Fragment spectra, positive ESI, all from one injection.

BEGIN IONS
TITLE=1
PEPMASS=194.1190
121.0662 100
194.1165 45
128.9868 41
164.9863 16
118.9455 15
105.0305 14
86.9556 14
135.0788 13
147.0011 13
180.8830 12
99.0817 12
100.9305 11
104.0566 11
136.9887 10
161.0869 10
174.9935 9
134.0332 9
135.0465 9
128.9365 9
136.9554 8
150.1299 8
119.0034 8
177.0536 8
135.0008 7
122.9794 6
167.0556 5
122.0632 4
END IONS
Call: Tentative composition C11H16NO2+. RT 54 s.

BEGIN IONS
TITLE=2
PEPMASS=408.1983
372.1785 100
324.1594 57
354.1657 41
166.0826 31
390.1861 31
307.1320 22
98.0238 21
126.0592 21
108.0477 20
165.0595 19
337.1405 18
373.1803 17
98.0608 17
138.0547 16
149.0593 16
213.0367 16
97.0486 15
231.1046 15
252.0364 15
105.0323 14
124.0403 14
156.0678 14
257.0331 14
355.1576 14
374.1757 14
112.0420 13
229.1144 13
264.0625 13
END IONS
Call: Losses from the precursor: 2 H2O to 372.1785, 3 H2O to 354.1657. Low-mass fragments fit 124.0403 C6H6NO2+, 98.0608 C5H8NO+, 98.0238 C4H4NO2+. RT 97 s.

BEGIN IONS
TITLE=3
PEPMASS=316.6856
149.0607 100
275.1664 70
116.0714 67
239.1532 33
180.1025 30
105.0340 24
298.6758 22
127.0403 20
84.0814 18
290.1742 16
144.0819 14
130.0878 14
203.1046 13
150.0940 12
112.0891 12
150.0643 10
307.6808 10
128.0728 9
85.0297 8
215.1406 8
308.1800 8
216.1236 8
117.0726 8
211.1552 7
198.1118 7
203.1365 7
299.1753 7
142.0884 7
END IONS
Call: Losses from the precursor: H2O to 298.6758. Low-mass fragments fit 116.0714 C5H10NO2+, 84.0814 C5H10N+. Often a marker: 84.0814 (lysine or pipecolate immonium); isomers are possible. RT 158 s.

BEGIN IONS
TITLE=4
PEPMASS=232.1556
118.0508 100 C4H8NO3+
232.1549 22 precursor
158.0967 18
95.0587 8
154.0676 6
130.0681 5
214.0860 5
119.0557 5
100.0385 5
103.0536 4
139.0789 4
146.8757 4
150.1107 4
210.0316 4
210.1178 3
153.0970 3
186.1438 3
188.0765 3
134.0629 3
155.0836 3
158.1908 3
194.1347 3
223.0956 3
110.0580 3
179.1134 3
211.0535 3
88.0767 3
149.0628 3
END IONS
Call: Tentative composition C11H22NO4+. RT 164 s.

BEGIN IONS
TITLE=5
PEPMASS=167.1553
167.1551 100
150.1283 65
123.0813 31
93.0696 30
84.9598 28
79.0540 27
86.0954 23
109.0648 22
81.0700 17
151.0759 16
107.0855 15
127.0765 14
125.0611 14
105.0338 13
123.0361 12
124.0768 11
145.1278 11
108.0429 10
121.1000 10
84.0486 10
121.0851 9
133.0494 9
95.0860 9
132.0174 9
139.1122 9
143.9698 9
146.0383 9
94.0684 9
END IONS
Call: Ion formula C10H19N2+; adduct and structure open. RT 169 s.

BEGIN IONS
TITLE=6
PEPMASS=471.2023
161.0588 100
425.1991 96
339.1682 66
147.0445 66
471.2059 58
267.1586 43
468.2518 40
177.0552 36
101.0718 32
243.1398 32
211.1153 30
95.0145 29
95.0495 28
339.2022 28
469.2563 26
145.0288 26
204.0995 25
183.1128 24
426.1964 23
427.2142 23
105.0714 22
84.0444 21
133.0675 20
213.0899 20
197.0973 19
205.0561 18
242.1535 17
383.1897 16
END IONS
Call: Low-mass fragments fit 101.0718 C4H9N2O+, 84.0444 C4H6NO+. Often a marker: 84.0444 (glutamate or glutamine fragment); isomers are possible. RT 172 s.

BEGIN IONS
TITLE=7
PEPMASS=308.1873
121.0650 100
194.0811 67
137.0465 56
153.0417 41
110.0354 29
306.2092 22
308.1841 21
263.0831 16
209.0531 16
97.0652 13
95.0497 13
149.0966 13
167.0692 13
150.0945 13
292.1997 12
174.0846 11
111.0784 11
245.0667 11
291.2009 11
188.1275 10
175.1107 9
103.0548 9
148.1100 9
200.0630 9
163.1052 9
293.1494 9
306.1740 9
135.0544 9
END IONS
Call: Tentative composition C17H26NO4+. RT 180 s.

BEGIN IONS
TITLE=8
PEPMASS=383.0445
153.0192 100 C7H5O4+
303.0890 87 C16H15O6+ (SO3 lost)
381.2281 55
177.0540 22
383.0468 22 precursor
290.2127 17
304.0919 12
291.2086 11
123.0465 10
134.0358 9
117.0372 9 C5H9OS+
163.0432 7
381.1760 7
180.0843 7
262.2165 6
104.1083 6
171.0251 6
381.2900 6
149.0565 6
137.0981 6
179.0316 6
105.0320 6
121.0661 6 C8H9O+
160.1130 6
154.0224 6
265.1573 6
286.0483 6
365.2665 6
END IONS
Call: Likely formula C16H14O9S ([M+H]+, ion C16H15O9S+). RT 185 s.
Chance of each structure for C16H14O9S [M+H]+: hesperetin 3'-O-sulfate, COc1ccc(C2CC(=O)c3c(O)cc(O)cc3O2)cc1OS(=O)(=O)O: 0.21; COc1cc(C2CC(=O)c3c(O)cc(OS(=O)(=O)O)cc3O2)ccc1O: 0.19; Hesperetin 7-sulfate, COc1ccc(C2CC(=O)c3c(O)cc(OS(=O)(=O)O)cc3O2)cc1O: 0.05; Hesperetin 5-sulfate, COc1ccc(C2CC(=O)c3c(cc(O)cc3OS(=O)(=O)O)O2)cc1O: 0.03; something else: 0.52

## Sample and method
Organism: Homo sapiens
Acquired on: maXis
Run details: extract: 90% EtOH; material: stool; clinical group: vaginal birth; treatment: antibiotic use within <6 months
Project: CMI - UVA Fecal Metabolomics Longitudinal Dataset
Tags: CMI, GNPS, Fecal, Metabolomics
